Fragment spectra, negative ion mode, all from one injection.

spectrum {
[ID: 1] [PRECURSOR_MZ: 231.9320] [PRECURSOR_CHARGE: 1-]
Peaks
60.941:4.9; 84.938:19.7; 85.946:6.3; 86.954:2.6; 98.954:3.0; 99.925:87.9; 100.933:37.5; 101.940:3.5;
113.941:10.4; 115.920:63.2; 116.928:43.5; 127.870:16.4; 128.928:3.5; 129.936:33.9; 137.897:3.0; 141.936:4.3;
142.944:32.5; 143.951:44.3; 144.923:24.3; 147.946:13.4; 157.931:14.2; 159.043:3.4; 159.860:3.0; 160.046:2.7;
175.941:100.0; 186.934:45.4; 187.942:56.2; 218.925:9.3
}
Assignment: Likely inorganic or metal-containing ion. Confidence 0.80. Retention 874 s.

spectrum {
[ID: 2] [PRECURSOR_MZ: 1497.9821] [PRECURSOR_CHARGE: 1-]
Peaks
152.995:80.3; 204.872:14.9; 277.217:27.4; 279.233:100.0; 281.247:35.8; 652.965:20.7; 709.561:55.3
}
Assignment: Tentatively the lipid CL 74:8 (C83H146O17P2, [M+Na-2H]-). This ion alone may not settle the call. Confidence 0.67. Retention 875 s.

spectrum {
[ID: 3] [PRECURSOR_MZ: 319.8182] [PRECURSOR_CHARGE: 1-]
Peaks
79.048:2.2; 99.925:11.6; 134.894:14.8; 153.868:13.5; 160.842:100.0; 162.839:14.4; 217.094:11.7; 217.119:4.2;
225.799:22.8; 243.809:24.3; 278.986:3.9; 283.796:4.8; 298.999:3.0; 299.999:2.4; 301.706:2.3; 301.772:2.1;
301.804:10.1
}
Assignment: Likely inorganic or metal-containing ion. Confidence 0.80. Retention 878 s.

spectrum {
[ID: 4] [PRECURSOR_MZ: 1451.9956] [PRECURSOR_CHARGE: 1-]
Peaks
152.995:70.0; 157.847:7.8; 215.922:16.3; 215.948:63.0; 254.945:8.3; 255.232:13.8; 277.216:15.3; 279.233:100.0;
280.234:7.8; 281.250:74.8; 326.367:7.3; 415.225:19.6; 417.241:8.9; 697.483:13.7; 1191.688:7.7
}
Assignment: Best ion formula, uncertain: C81H145O17P2-. Class: Glycerophospholipids. Confidence 0.73. Retention 888 s.

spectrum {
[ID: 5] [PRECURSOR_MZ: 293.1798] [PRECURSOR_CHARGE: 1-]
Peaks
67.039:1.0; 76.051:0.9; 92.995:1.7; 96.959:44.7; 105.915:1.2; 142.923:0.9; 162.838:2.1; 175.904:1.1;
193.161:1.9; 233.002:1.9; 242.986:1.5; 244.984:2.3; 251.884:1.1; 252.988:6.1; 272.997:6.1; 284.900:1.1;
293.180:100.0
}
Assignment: C14H29O4S-; most likely C14H30O4S as [M-H]-. No structure assigned. Retention 891 s.

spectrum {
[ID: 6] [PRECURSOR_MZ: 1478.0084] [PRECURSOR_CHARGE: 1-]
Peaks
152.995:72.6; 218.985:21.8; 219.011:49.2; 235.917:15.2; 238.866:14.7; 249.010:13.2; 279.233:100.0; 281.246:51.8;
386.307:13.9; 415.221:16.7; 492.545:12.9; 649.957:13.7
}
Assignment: Best ion formula, uncertain: C83H145O17P2-. What was isolated is the M+2 isotope of that ion. Retention 894 s.

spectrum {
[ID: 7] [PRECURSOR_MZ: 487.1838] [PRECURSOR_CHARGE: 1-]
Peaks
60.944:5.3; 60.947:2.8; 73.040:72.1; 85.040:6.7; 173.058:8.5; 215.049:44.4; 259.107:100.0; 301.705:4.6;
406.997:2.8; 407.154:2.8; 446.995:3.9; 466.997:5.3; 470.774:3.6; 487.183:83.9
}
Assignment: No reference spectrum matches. Tentative formulas, best first: C22H25F2N8OS- 0.12. Fragments with one fitting formula: 173.058 C6H9N2O4-. Retention 896 s.

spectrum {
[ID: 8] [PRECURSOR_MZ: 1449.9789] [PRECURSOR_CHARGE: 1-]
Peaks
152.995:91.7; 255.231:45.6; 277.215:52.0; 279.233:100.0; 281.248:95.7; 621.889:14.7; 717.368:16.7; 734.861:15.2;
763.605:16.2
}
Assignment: C81H143O17P2-; most likely C81H144O17P2 as [M-H]-. No structure assigned. Retention 900 s.

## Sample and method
Species: Danio rerio
Instrument: Thermo Q Exactive HF-X Orbitrap
Preparation in this study: Whole zebrafish (4 weeks) homogenized in MTBE/methanol/water; upper phase dried, reconstituted in IPA. Reversed-phase C18 UPLC, Q Exactive, positive/negative switching, data-dependent MS/MS; LipidSearch.
Study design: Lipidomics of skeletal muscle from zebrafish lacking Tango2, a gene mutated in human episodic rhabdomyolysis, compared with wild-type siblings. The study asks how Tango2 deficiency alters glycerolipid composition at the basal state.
Material: muscle
Genotype: wild type
Time: 4 weeks
Method: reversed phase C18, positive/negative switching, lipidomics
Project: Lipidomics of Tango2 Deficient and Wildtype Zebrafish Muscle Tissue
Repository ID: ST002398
